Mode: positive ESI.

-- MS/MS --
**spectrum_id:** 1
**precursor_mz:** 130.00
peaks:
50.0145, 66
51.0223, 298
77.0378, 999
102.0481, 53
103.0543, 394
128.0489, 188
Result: Reads as inorganic or metal-containing ion. A better scan would help confirm this. Retention time: 8.8 min.

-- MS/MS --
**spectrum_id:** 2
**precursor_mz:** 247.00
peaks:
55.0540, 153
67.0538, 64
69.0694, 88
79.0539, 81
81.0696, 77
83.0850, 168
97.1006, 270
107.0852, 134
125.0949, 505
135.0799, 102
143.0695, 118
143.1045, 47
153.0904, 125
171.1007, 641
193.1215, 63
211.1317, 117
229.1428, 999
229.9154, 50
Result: Reads as inorganic or metal-containing ion. A better scan would help confirm this. Retention time: 8.8 min.

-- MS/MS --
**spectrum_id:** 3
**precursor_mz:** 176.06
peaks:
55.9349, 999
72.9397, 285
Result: Reads as inorganic or metal-containing ion. A better scan would help confirm this. Retention time: 8.8 min.

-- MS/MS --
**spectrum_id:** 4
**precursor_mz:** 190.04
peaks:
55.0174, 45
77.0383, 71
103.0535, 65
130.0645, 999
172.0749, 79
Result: Reads as inorganic or metal-containing ion. A better scan would help confirm this. Retention time: 8.8 min.

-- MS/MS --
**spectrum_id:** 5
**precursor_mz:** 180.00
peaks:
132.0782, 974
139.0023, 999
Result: Reads as inorganic or metal-containing ion. A better scan would help confirm this. Retention time: 8.8 min.

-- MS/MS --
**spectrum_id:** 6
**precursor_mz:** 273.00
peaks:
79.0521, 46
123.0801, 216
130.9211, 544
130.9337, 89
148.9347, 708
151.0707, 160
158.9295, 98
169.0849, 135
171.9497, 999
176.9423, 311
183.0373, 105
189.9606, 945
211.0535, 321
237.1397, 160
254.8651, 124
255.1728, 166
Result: Reads as inorganic or metal-containing ion. A better scan would help confirm this. Retention time: 8.8 min.

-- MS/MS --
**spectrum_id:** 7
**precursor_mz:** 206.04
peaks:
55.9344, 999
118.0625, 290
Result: Reads as inorganic or metal-containing ion. A better scan would help confirm this. Retention time: 8.9 min.

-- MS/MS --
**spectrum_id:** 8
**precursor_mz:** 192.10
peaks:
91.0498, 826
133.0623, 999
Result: Reads as inorganic or metal-containing ion. A better scan would help confirm this. Retention time: 8.9 min.

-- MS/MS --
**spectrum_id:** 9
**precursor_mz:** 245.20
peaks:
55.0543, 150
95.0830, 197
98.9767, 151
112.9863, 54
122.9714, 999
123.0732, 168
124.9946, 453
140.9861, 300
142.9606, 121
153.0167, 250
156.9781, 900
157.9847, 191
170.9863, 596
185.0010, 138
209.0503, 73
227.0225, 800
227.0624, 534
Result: Reads as inorganic or metal-containing ion. A better scan would help confirm this. Retention time: 8.9 min.

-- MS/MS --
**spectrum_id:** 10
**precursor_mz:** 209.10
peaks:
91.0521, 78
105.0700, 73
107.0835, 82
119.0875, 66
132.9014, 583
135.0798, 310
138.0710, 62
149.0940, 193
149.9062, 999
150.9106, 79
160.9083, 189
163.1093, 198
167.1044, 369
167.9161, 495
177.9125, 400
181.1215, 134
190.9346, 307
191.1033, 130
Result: Reads as inorganic or metal-containing ion. A better scan would help confirm this. Retention time: 9.0 min.

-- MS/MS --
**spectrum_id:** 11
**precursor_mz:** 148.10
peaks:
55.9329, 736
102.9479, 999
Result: Reads as inorganic or metal-containing ion. A better scan would help confirm this. Retention time: 9.0 min.

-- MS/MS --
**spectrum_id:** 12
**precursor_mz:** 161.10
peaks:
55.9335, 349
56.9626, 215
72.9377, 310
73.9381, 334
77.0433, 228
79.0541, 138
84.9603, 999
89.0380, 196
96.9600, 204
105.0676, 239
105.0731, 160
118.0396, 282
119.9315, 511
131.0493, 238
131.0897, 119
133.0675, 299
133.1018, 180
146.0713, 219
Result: Reads as inorganic or metal-containing ion. A better scan would help confirm this. Retention time: 9.0 min.

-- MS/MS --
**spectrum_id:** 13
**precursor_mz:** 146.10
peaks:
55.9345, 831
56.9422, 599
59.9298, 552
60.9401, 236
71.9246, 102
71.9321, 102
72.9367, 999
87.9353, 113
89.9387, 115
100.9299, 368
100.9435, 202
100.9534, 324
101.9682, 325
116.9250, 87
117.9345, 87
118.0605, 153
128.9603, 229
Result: Reads as inorganic or metal-containing ion. Retention time: 9.0 min.

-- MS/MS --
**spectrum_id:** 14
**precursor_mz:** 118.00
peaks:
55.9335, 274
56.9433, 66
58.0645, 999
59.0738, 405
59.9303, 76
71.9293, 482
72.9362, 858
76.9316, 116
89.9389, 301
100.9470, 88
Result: Reads as inorganic or metal-containing ion. Retention time: 9.0 min.

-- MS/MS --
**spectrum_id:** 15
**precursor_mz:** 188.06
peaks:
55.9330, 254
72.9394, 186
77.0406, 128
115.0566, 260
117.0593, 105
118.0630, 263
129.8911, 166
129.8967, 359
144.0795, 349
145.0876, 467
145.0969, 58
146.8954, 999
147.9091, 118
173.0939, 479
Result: Reads as inorganic or metal-containing ion. A better scan would help confirm this. Retention time: 9.1 min.

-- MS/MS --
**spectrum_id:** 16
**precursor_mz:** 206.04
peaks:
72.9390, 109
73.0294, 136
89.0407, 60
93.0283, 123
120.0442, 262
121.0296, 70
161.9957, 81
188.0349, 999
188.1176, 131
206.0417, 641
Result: Reads as inorganic or metal-containing ion. A better scan would help confirm this. Retention time: 9.1 min.

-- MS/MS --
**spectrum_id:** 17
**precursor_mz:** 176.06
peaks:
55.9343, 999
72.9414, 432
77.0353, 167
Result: Reads as inorganic or metal-containing ion. A better scan would help confirm this. Retention time: 9.1 min.

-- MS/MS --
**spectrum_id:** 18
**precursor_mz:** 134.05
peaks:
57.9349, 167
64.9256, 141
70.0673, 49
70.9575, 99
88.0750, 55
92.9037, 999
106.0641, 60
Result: Reads as inorganic or metal-containing ion. Retention time: 9.1 min.

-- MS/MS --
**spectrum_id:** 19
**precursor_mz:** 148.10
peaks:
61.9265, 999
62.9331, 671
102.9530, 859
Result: Reads as inorganic or metal-containing ion. Retention time: 9.1 min.

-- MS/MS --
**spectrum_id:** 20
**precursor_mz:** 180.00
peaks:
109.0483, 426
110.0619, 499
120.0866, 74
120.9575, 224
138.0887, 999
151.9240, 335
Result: Reads as inorganic or metal-containing ion. A better scan would help confirm this. Retention time: 9.1 min.

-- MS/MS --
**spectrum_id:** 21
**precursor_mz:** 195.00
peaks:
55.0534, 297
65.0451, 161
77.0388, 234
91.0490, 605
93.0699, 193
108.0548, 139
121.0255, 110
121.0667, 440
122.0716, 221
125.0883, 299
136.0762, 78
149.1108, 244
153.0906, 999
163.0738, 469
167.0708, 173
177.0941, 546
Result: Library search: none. No confident formula. Retention time: 9.1 min.

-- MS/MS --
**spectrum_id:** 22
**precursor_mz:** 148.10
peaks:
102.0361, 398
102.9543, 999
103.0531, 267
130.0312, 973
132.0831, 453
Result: Reads as inorganic or metal-containing ion. A better scan would help confirm this. Retention time: 9.2 min.

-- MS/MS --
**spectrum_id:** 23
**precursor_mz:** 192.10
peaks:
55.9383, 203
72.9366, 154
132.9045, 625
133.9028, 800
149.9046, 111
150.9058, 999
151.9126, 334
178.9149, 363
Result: Reads as inorganic or metal-containing ion. Retention time: 9.3 min.

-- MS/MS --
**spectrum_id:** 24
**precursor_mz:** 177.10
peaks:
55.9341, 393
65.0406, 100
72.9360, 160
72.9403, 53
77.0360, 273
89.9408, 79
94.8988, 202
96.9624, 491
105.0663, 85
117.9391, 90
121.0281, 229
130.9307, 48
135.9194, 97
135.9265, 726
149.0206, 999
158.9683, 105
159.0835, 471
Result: Reads as inorganic or metal-containing ion. A better scan would help confirm this. Retention time: 9.3 min.

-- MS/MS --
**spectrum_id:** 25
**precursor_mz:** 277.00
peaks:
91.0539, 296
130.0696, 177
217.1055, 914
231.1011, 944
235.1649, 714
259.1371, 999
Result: Reads as inorganic or metal-containing ion. A better scan would help confirm this. Retention time: 9.4 min.

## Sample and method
Species: Mus musculus
Mass spectrometer: ABI Sciex 5600 TripleTOF
Treatment: none (chow diet)
Material: serum
Genotype: Ahr heterozygous (Ahr+/-)
Sample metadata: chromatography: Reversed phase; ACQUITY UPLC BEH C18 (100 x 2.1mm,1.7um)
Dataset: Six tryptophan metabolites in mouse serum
